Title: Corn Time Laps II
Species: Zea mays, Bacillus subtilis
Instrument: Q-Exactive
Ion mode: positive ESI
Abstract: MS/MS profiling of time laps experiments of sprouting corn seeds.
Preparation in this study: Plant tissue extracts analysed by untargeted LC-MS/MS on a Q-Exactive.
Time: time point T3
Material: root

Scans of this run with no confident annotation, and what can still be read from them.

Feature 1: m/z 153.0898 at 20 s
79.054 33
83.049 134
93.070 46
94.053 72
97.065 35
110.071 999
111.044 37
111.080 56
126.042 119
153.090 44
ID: Ion C9H13O2+, likely [M+H]+ of C9H12O2; structure open.

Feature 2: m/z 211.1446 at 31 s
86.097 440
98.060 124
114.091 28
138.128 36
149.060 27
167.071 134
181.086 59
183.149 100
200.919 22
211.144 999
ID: [M+H]+ of C11H18N2O2; a weak lead is Cyclo(proline-leucine), CC(C)CC1NC(=O)C2CCCN2C1=O or something close to it. Confidence 0.54.
Peaks:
86.097: C5H12N+
98.060: C5H8NO+
114.091: C6H12NO+
138.128: C9H16N+
183.149: C10H19N2O+
211.144: C11H19N2O2+ precursor
Possible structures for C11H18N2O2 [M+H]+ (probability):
Cyclo(proline-leucine), CC(C)CC1NC(=O)C2CCCN2C1=O 0.54
not listed 0.46

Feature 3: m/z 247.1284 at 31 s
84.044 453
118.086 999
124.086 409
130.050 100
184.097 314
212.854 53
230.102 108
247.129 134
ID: Likely gamma-glutamylvaline, CC(C)C(NC(=O)CCC(N)C(=O)O)C(=O)O (C10H18N2O5, [M+H]+). Confidence 0.70.
Peaks:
84.044: C4H6NO+
118.086: C5H12NO2+
130.050: C5H8NO3+
184.097: C9H14NO3+
230.102: C10H16NO5+
247.129: C10H19N2O5+ precursor
Possible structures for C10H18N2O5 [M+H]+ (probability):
gamma-glutamylvaline, CC(C)C(NC(=O)CCC(N)C(=O)O)C(=O)O 0.70
2-amino-5-[[(1S)-1-carboxybutyl]amino]-5-oxopentanoic acid, CCCC(NC(=O)CCC(N)C(=O)O)C(=O)O 0.08
not listed 0.22

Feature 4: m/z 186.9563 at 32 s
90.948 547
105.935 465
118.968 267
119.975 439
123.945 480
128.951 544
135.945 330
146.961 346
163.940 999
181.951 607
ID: Reads as inorganic or metal-containing ion. Confidence 0.80.

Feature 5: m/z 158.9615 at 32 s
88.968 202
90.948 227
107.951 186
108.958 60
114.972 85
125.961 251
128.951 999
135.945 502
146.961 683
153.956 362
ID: Reads as inorganic or metal-containing ion. Confidence 0.80.

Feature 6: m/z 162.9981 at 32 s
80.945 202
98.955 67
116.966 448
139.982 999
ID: Reads as inorganic or metal-containing ion. Confidence 0.80.

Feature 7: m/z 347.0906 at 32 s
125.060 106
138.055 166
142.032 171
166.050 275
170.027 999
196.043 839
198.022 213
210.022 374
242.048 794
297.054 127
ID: Ion C13H19N2O7S+, likely [M+H]+ of C13H18N2O7S; structure open. Confidence 0.86.
Peaks:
125.060: C7H9O2+
138.055: C7H8NO2+
142.032: C6H8NOS+
166.050: C8H8NO3+
170.027: C7H8NO2S+
196.043: C9H10NO2S+
198.022: C8H8NO3S+
210.022: C9H8NO3S+
242.048: C10H12NO4S+
297.054: C12H13N2O5S+

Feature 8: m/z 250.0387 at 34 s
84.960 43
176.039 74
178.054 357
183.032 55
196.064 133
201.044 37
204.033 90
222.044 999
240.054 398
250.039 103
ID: Probably not a sample metabolite as such: calcium adduct ion, CaC10H12NO4+. Confidence 0.94.

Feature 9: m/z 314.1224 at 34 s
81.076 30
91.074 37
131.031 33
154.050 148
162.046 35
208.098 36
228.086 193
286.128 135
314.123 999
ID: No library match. Candidate ion formulas, none certain: C14H20NO7+ (74% of fragment height). Losses from the precursor: CO to 286.128. Small ions: 154.050 C7H8NO3+.

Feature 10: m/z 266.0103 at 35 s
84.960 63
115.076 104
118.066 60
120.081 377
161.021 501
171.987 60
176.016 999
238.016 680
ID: Probably not a sample metabolite as such: iron adduct ion, FeC10H12NO4+. This scan alone may not settle the call. Confidence 0.71.

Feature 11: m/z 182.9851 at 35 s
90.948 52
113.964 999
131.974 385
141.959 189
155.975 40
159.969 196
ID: Reads as inorganic or metal-containing ion. Confidence 0.80.

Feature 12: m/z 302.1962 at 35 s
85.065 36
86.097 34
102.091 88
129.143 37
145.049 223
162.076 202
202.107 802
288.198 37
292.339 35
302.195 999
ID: Likely CC1(C)CC(O)CC(C)(C)N1CCOC(=O)CCC(=O)O (C15H27NO5, [M+H]+). Confidence 0.72.
Peaks:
85.065: C5H9O+
86.097: C5H12N+
102.091: C5H12NO+
145.049: C6H9O4+
162.076: C6H12NO4+
202.107: C9H16NO4+
302.195: C15H28NO5+ precursor
Possible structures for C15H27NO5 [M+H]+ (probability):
CC1(C)CC(O)CC(C)(C)N1CCOC(=O)CCC(=O)O 0.72
not listed 0.28

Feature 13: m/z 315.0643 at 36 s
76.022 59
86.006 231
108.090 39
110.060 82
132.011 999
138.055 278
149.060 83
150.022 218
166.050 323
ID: Tentative composition C12H15N2O6S+. Confidence 0.63.
Peaks:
76.022: C2H6NS+
86.006: C3H4NS+
110.060: C6H8NO+
132.011: C4H6NO2S+
138.055: C7H8NO2+
149.060: C9H9O2+
150.022: C4H8NO3S+
166.050: C8H8NO3+

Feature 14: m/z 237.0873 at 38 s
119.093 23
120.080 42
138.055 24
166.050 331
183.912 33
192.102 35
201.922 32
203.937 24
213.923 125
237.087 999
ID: Ion C11H13N2O4+, likely [M+H]+ of C11H12N2O4; structure open. This scan alone may not settle the call. Confidence 0.81.
Peaks:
120.080: C8H10N+
138.055: C7H8NO2+
166.050: C8H8NO3+
237.087: C11H13N2O4+ precursor

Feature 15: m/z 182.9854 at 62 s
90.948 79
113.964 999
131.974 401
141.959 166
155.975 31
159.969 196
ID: Reads as inorganic or metal-containing ion. Confidence 0.80.
